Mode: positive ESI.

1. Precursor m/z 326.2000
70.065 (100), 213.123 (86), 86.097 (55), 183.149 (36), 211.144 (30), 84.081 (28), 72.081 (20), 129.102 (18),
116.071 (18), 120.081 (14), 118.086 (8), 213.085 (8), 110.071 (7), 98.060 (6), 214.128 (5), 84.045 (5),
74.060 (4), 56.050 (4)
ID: Fragments with one fitting formula: 120.081 C8H10N+, 118.086 C5H12NO2+, 116.071 C5H10NO2+, 86.097 C5H12N+, 84.081 C5H10N+, 72.081 C4H10N+, 70.065 C4H8N+. No formula scored well. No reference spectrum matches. tR 1.1 min.

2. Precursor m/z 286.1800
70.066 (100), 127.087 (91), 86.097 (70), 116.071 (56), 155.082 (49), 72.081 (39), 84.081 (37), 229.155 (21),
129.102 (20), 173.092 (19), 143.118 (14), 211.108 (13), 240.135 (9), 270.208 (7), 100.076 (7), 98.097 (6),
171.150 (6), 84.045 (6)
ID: Fragments with one fitting formula: 116.071 C5H10NO2+, 98.097 C6H12N+, 86.097 C5H12N+, 84.081 C5H10N+, 84.045 C4H6NO+, 72.081 C4H10N+, 70.066 C4H8N+. No formula scored well. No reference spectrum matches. tR 1.1 min.

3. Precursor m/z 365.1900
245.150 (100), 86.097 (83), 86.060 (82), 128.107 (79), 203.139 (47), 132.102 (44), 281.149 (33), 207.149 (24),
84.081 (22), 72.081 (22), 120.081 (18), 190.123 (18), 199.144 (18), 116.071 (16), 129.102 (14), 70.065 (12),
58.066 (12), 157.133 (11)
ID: Ion C15H29N2O8+, likely [M+H]+ of C15H28N2O8; structure open. Likely class: Carboxylic acids and derivatives. A better scan would help confirm this. Estimated probability 0.85. tR 1.1 min.
Peak formulas, by exact mass: m/z 281.149 C14H21N2O4+ loss of CH8O4; m/z 245.150 C11H21N2O4+; m/z 207.149 C12H19N2O+; m/z 203.139 C9H19N2O3+; m/z 199.144 C10H19N2O2+; m/z 190.123 C12H16NO+; m/z 157.133 C8H17N2O+; m/z 132.102 C6H14NO2+; m/z 129.102 C6H13N2O+; m/z 128.107 C7H14NO+; m/z 120.081 C8H10N+; m/z 116.071 C5H10NO2+; m/z 86.097 C5H12N+; m/z 86.060 C4H8NO+; m/z 84.081 C5H10N+; m/z 72.081 C4H10N+; m/z 70.065 C4H8N+; m/z 58.066 C3H8N+

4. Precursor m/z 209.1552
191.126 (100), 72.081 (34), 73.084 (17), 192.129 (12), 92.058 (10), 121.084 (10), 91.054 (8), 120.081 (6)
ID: Fragments with one fitting formula: 91.054 C7H7+. No formula scored well. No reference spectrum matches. tR 1.2 min.

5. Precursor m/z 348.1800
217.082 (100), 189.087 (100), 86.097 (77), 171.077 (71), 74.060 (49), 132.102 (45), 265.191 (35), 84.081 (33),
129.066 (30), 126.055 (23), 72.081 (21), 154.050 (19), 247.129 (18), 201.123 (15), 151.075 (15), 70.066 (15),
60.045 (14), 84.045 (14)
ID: Tentative composition C19H26NO5+. A better scan would help confirm this. Much of the strong signal is not assigned to this ion. tR 1.1 min.

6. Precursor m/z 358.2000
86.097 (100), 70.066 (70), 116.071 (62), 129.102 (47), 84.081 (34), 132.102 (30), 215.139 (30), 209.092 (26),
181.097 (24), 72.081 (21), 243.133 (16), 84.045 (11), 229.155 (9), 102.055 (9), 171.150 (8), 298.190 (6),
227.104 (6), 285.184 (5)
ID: Fragments with one fitting formula: 171.150 C9H19N2O+, 116.071 C5H10NO2+, 102.055 C4H8NO2+, 86.097 C5H12N+, 84.081 C5H10N+, 84.045 C4H6NO+, 72.081 C4H10N+, 70.066 C4H8N+. No formula scored well. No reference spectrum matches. tR 1.2 min.

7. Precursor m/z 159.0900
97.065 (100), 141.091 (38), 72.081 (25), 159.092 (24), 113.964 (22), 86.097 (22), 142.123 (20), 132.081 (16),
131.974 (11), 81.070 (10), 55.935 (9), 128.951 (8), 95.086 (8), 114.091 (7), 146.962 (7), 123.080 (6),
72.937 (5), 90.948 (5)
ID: Fragments with one fitting formula: 132.081 C9H10N+, 95.086 C7H11+, 86.097 C5H12N+, 81.070 C6H9+. No formula scored well. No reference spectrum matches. tR 0.9 min.

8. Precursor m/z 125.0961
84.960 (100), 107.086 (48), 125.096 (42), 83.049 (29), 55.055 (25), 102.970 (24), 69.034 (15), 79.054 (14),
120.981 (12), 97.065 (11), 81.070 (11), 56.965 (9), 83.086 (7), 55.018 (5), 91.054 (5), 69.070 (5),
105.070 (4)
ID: Ion C8H13O+, likely [M+H]+ of C8H12O; structure open. Likely class: Organooxygen compounds. Estimated probability 0.76. tR 1.0 min.
Structure candidates for C8H12O [M+H]+, most likely first: 3,5-Dimethyl-2-cyclohexen-1-one, CC1=CC(=O)CC(C)C1: 0.04; 3,4-dimethylcyclohex-2-en-1-one, CC1=CC(=O)CCC1C: 0.04; 2,5-dimethylcyclohex-2-en-1-one, CC1=CCC(C)CC1=O: 0.04; other: 0.88
Peak formulas, by exact mass: m/z 125.096 C8H13O+ precursor; m/z 107.086 C8H11+ loss of H2O; m/z 97.065 C6H9O+ loss of C2H4; m/z 91.054 C7H7+ loss of CH6O; m/z 83.086 C6H11+ loss of C2H2O; m/z 83.049 C5H7O+ loss of C3H6; m/z 81.070 C6H9+ loss of C2H4O; m/z 79.054 C6H7+ loss of C2H6O; m/z 69.070 C5H9+ loss of C3H4O; m/z 69.034 C4H5O+ loss of C4H8; m/z 55.055 C4H7+ loss of C4H6O; m/z 55.018 C3H3O+ loss of C5H10

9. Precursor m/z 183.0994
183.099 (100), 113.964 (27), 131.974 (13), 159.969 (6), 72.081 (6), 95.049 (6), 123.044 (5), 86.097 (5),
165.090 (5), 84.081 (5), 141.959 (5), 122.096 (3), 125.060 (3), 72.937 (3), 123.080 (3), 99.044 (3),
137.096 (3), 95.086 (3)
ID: Composition C6H11N6O+; not identified further. A better scan would help confirm this. tR 1.0 min.

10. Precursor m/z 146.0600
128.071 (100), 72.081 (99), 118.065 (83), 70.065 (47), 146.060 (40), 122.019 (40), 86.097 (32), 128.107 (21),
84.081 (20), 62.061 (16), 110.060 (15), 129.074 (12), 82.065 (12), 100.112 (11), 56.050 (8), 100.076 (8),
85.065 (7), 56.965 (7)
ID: Tentative composition C9H8NO+. May be an in-source fragment. Much of the strong signal is not assigned to this ion. tR 1.0 min.

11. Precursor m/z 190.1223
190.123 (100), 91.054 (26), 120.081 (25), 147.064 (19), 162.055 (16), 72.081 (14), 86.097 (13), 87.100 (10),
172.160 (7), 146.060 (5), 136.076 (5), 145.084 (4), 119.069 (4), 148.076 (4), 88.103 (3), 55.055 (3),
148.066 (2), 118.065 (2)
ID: Ion C12H16NO+, likely [M+H]+ of C12H15NO; structure open. Estimated probability 0.82. tR 1.0 min.
Peak formulas, by exact mass: m/z 190.123 C12H16NO+ precursor; m/z 148.076 C9H10NO+ loss of C3H6; m/z 146.060 C9H8NO+ loss of C3H8; m/z 136.076 C8H10NO+ loss of C4H6; m/z 120.081 C8H10N+ loss of C4H6O; m/z 118.065 C8H8N+ loss of C4H8O; m/z 91.054 C7H7+ loss of C5H9NO; m/z 86.097 C5H12N+; m/z 72.081 C4H10N+; m/z 55.055 C4H7+

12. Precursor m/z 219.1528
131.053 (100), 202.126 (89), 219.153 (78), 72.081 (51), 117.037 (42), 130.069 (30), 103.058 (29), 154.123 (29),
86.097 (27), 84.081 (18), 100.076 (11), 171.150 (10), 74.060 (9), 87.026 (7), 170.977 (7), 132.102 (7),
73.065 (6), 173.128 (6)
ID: Likely N-(4-aminobutyl)-5-methylsulfanylpentanamide, CSCCCCC(=O)NCCCCN (C10H22N2OS, [M+H]+). Likely class: Carboximidic acids and derivatives. Estimated probability 0.81. tR 1.2 min.
Structure candidates for C10H22N2OS [M+H]+, most likely first: N-(4-aminobutyl)-5-methylsulfanylpentanamide, CSCCCCC(=O)NCCCCN: 0.81; other: 0.19
Peak formulas, by exact mass: m/z 219.153 C10H23N2OS+ precursor; m/z 202.126 C10H20NOS+ loss of NH3; m/z 171.150 C9H19N2O+ loss of CH4S; m/z 154.123 C9H16NO+ loss of CH7NS; m/z 131.053 C6H11OS+ loss of C4H12N2; m/z 130.069 C6H12NS+ loss of C4H11NO; m/z 117.037 C5H9OS+; m/z 103.058 C5H11S+; m/z 100.076 C5H10NO+; m/z 87.026 C4H7S+; m/z 86.097 C5H12N+; m/z 84.081 C5H10N+; m/z 74.060 C3H8NO+; m/z 73.065 C4H9O+; m/z 72.081 C4H10N+

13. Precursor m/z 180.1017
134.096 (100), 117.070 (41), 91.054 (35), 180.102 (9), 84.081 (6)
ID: Likely Homophenylalanine, NC(CCc1ccccc1)C(=O)O (C10H13NO2, [M+H]+). Likely class: Carboxylic acids and derivatives. Estimated probability 0.80. tR 1.0 min.
Structure candidates for C10H13NO2 [M+H]+, most likely first: Homophenylalanine, NC(CCc1ccccc1)C(=O)O: 0.80; other: 0.20
Peak formulas, by exact mass: m/z 180.102 C10H14NO2+ precursor; m/z 134.096 C9H12N+ loss of CH2O2; m/z 117.070 C9H9+ loss of CH5NO2; m/z 91.054 C7H7+ benzyl/tropylium; m/z 84.081 C5H10N+ loss of C5H4O2

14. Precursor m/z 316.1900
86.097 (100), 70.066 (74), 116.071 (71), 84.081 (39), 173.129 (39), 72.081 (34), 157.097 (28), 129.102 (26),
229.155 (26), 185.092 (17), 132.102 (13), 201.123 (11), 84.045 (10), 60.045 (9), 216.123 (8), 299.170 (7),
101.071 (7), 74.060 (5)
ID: Fragments with one fitting formula: 116.071 C5H10NO2+, 101.071 C4H9N2O+, 86.097 C5H12N+, 84.081 C5H10N+, 84.045 C4H6NO+, 74.060 C3H8NO+, 72.081 C4H10N+, 70.066 C4H8N+, 60.045 C2H6NO+. Tentative formulas, best first: C19H26NO3+ (57% of fragment height). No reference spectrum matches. tR 1.0 min.

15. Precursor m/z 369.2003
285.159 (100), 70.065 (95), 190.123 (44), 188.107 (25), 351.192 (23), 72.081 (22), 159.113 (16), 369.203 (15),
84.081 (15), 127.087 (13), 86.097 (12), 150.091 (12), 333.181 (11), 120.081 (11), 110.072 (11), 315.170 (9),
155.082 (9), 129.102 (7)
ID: Ion C18H29N2O6+, likely [M+H]+ of C18H28N2O6; structure open. Likely class: Benzene and substituted derivatives. Estimated probability 0.90. tR 1.0 min.
Structure candidates for C18H28N2O6 [M+H]+, most likely first: O=C(Cc1ccccc1)NCCCCNCC(=O)C(O)C(O)C(O)CO (in silico): 0.20; other: 0.80
Peak formulas, by exact mass: m/z 369.203 C18H29N2O6+ precursor; m/z 351.192 C18H27N2O5+ loss of H2O; m/z 333.181 C18H25N2O4+ loss of 2 H2O; m/z 315.170 C18H23N2O3+ loss of 3 H2O; m/z 285.159 C17H21N2O2+ loss of CH8O4; m/z 190.123 C12H16NO+; m/z 188.107 C12H14NO+; m/z 159.113 C7H15N2O2+; m/z 155.082 C7H11N2O2+; m/z 150.091 C9H12NO+; m/z 129.102 C6H13N2O+; m/z 127.087 C6H11N2O+; m/z 120.081 C8H10N+; m/z 86.097 C5H12N+; m/z 84.081 C5H10N+; m/z 72.081 C4H10N+; m/z 70.065 C4H8N+

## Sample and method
Sample origin: Homo sapiens
MS platform: Q Exactive
Material: feces
Extract: ethanol-water (9:1)
Method: C18 positive ESI, Q Exactive
Clinical group: healthy
Data set: Amerindians UrbanizationGradient
